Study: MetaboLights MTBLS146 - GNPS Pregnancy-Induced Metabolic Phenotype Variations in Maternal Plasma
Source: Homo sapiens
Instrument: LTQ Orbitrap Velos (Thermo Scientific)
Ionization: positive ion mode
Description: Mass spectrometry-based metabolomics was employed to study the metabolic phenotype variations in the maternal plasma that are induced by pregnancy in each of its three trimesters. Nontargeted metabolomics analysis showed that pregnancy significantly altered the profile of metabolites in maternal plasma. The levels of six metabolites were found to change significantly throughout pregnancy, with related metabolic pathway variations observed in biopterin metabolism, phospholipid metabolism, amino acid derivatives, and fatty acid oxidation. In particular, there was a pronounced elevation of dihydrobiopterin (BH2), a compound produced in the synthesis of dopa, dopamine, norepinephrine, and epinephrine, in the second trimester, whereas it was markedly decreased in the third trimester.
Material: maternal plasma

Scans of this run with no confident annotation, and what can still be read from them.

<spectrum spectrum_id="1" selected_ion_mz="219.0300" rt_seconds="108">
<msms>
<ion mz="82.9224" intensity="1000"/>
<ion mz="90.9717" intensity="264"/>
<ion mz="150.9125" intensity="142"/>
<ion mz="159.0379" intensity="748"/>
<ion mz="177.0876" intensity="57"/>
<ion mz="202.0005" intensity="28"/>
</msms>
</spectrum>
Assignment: Likely inorganic or metal-containing ion. A better scan would help confirm this. (p = 0.78)

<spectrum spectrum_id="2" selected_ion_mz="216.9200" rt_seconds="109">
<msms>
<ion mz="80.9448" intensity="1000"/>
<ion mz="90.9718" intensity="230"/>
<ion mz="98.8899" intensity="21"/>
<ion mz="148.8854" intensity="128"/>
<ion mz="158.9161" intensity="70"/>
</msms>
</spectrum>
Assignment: Likely inorganic or metal-containing ion. (p = 0.65)

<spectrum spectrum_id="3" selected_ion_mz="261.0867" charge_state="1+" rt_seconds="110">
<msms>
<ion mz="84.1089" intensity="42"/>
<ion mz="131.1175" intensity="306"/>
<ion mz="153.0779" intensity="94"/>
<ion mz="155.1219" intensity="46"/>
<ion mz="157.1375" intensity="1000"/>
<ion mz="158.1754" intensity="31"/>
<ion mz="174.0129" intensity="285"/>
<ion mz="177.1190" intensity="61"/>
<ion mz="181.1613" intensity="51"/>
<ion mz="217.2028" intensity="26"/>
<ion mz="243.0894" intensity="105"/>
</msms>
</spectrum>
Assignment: Composition C8H18N2NaO4S+; not identified further. A better scan would help confirm this. Some main peaks are unassigned, so the spectrum may be mixed.

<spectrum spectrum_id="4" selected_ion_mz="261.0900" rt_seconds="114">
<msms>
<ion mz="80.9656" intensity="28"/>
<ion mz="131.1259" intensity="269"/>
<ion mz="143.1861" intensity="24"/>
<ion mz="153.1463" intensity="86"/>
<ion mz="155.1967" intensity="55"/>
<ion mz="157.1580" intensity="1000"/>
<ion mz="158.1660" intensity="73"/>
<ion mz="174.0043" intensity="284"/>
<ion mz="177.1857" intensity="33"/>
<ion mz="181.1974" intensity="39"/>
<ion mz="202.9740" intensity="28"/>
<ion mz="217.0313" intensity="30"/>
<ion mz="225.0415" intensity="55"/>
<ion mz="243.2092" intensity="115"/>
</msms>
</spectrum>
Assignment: Composition C8H18N2NaO4S+; not identified further. A better scan would help confirm this. Some main peaks are unassigned, so the spectrum may be mixed.

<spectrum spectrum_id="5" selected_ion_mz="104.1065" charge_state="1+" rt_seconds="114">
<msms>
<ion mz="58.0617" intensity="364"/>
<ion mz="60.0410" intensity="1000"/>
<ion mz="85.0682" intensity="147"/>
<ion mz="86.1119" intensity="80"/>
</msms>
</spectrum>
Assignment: Best ion formula, uncertain: C5H14NO+. A better scan would help confirm this. Some main peaks are unassigned, so the spectrum may be mixed.

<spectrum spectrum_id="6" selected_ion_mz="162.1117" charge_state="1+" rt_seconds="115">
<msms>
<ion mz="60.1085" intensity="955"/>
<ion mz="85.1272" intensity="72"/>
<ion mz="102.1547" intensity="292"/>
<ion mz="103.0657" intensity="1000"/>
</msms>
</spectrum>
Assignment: Best ion formula, uncertain: C7H16NO3+. A better scan would help confirm this. Some main peaks are unassigned, so the spectrum may be mixed.

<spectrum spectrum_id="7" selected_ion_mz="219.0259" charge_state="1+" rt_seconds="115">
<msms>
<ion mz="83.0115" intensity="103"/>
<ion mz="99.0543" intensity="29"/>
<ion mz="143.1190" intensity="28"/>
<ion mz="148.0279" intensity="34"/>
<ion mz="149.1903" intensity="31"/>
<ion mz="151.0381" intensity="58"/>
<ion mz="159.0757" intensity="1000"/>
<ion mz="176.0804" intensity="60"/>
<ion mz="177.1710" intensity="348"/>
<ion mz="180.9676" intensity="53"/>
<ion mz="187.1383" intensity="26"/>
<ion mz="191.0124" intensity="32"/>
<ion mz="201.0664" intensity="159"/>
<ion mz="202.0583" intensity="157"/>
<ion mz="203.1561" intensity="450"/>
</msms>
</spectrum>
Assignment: Likely inorganic or metal-containing ion. A better scan would help confirm this. (p = 0.76)

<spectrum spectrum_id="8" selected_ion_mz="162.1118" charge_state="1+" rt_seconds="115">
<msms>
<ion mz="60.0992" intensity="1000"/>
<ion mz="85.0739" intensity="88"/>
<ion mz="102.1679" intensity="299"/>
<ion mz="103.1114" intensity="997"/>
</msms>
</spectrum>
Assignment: Best ion formula, uncertain: C7H16NO3+. A better scan would help confirm this. Some main peaks are unassigned, so the spectrum may be mixed.

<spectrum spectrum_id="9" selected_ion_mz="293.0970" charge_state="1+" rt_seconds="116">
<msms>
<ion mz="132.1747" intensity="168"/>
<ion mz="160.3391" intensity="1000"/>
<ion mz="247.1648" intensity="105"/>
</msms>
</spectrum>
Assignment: Composition C10H17N2O8+; not identified further. A better scan would help confirm this. Some main peaks are unassigned, so the spectrum may be mixed.

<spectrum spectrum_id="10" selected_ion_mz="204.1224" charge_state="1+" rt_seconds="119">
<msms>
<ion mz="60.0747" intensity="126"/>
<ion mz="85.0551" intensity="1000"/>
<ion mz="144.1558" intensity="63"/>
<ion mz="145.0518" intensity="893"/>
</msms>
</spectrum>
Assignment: Composition C9H18NO4+; not identified further. A better scan would help confirm this. Some main peaks are unassigned, so the spectrum may be mixed.

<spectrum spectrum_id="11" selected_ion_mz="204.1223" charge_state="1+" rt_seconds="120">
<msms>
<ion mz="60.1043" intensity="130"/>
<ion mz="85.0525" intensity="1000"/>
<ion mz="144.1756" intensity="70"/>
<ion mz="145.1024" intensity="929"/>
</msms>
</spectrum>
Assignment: Composition C9H18NO4+; not identified further. A better scan would help confirm this. Some main peaks are unassigned, so the spectrum may be mixed.

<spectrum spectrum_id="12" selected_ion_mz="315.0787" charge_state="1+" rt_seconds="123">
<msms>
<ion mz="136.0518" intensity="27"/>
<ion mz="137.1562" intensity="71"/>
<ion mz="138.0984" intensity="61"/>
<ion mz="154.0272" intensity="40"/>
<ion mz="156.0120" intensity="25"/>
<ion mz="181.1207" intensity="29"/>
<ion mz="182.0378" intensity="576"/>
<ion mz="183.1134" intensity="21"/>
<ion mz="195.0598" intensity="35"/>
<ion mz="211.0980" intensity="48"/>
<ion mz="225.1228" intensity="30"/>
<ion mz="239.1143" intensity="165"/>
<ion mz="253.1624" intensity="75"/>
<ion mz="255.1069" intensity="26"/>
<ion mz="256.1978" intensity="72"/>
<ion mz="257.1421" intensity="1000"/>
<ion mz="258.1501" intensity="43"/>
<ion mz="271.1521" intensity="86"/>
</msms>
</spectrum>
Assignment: Best ion formula, uncertain: C10H16N2NaO8+. A better scan would help confirm this. Some main peaks are unassigned, so the spectrum may be mixed.

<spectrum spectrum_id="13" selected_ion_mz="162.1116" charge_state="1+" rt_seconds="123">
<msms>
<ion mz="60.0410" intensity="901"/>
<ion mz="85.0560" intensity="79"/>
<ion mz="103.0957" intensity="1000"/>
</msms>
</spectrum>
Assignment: Best ion formula, uncertain: C7H16NO3+. A better scan would help confirm this. Some main peaks are unassigned, so the spectrum may be mixed.

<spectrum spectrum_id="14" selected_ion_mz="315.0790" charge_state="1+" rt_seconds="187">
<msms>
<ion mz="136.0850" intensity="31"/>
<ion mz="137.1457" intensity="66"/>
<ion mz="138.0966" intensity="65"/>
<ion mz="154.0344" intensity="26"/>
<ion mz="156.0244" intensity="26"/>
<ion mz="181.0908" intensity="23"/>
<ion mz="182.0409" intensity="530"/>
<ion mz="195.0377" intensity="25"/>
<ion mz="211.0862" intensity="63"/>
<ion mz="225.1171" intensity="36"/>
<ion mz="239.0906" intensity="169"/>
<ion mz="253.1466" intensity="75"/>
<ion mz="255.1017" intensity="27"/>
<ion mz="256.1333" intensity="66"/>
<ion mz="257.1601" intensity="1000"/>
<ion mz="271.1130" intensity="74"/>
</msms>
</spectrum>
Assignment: Best ion formula, uncertain: C10H16N2NaO8+. A better scan would help confirm this. Some main peaks are unassigned, so the spectrum may be mixed.

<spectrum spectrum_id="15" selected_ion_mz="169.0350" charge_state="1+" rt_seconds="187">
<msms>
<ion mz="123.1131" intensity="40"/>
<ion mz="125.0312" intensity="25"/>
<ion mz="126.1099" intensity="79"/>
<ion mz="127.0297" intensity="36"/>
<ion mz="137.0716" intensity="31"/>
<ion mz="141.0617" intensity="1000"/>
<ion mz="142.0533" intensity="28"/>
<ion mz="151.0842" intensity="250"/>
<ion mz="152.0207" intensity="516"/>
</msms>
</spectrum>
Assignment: Best ion formula, uncertain: C5H5N4O3+. A better scan would help confirm this. Some main peaks are unassigned, so the spectrum may be mixed.

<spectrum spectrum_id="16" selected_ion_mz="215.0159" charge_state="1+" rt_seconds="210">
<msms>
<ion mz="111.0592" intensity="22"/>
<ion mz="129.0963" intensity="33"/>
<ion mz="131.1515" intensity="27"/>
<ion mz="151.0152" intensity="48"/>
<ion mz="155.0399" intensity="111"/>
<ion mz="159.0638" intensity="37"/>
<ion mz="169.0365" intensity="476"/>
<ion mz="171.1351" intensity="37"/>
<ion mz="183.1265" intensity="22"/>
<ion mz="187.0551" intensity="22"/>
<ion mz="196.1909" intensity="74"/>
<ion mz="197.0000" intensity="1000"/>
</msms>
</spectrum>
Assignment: Composition C6H8NaO7+; not identified further. A better scan would help confirm this. Some main peaks are unassigned, so the spectrum may be mixed.

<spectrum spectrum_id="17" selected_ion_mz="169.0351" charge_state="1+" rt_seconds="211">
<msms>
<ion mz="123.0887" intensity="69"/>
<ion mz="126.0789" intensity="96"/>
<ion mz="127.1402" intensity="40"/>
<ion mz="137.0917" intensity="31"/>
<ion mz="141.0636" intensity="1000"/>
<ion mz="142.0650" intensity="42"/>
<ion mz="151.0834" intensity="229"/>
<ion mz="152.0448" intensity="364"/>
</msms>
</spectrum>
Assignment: Best ion formula, uncertain: C5H5N4O3+. A better scan would help confirm this. Some main peaks are unassigned, so the spectrum may be mixed.

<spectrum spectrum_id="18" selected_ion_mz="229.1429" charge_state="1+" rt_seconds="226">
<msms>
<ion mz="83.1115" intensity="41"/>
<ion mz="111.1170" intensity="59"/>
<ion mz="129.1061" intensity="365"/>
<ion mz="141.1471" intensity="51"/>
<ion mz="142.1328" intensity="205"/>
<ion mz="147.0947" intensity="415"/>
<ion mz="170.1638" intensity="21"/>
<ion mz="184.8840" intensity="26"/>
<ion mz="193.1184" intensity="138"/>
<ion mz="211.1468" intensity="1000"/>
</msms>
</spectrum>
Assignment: Best ion formula, uncertain: C12H21O4+. A better scan would help confirm this. Some main peaks are unassigned, so the spectrum may be mixed.

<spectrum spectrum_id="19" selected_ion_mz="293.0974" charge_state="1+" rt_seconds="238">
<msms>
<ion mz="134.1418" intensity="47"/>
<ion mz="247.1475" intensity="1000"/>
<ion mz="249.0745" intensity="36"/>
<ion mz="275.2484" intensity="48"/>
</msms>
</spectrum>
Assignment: Best ion formula, uncertain: C10H17N2O8+. Another ion of the same compound would help confirm this. Some main peaks are unassigned, so the spectrum may be mixed.

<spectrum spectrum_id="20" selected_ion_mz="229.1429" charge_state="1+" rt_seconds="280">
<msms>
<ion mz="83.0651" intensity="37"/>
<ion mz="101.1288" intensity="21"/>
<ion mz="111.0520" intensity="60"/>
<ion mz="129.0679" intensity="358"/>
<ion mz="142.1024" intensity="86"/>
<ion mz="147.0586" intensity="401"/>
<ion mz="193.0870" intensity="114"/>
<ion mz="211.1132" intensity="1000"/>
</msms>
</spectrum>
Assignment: Composition C12H21O4+; not identified further. A better scan would help confirm this. Some main peaks are unassigned, so the spectrum may be mixed.

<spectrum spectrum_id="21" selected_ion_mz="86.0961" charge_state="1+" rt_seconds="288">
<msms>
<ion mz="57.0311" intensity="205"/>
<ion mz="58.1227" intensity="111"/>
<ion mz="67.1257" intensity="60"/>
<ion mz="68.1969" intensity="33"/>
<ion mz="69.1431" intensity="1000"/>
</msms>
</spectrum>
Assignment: Best ion formula, uncertain: C5H12N+. A better scan would help confirm this. Some main peaks are unassigned, so the spectrum may be mixed.

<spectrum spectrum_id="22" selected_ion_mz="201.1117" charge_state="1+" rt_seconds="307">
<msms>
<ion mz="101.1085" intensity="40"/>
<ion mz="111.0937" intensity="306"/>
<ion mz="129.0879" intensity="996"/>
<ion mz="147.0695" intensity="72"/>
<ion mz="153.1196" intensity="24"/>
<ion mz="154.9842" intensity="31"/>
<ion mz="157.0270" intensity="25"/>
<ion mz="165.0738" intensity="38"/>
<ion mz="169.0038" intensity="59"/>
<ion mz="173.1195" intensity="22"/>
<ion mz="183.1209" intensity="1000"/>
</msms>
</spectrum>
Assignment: Best ion formula, uncertain: C10H17O4+. A better scan would help confirm this. Some main peaks are unassigned, so the spectrum may be mixed.
